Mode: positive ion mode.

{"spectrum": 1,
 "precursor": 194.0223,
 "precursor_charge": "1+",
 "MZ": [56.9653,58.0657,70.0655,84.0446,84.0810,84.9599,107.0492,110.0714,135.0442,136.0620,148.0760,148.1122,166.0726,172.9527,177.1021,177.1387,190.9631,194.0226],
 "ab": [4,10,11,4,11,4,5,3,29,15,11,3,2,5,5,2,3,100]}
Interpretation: Small ions: 84.0446 C4H6NO+, 70.0655 C4H8N+, 58.0657 C3H8N+. Formula: undetermined. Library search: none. It comes off at 0.4 min.

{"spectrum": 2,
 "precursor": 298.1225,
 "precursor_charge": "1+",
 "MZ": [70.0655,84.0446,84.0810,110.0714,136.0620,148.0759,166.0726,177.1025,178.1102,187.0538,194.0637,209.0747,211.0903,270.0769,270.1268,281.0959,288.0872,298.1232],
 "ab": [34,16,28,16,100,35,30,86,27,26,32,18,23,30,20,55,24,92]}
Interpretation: Precursor loses NH3 to 281.0959, CO to 270.1268. Small ions: 110.0714 C5H8N3+, 84.0810 C5H10N+, 84.0446 C4H6NO+, 70.0655 C4H8N+. Formula: undetermined. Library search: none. It comes off at 0.4 min.

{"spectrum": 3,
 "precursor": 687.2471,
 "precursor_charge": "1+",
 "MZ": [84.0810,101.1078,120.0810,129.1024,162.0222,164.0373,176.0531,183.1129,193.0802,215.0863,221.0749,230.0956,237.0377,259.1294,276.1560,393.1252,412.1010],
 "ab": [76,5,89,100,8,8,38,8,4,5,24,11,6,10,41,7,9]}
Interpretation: Small ions: 129.1024 C6H13N2O+, 120.0810 C8H10N+, 84.0810 C5H10N+. Formula: undetermined. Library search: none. It comes off at 0.6 min.

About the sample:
Study organism: Bacteria
MS platform: Q Exactive
Study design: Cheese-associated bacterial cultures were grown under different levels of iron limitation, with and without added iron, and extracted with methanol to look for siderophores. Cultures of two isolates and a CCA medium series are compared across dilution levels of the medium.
Treatment: iron added
Strain: JB182
Title: Cheese culture extracts 20190516
Tags: cheese, bacteria, siderophore
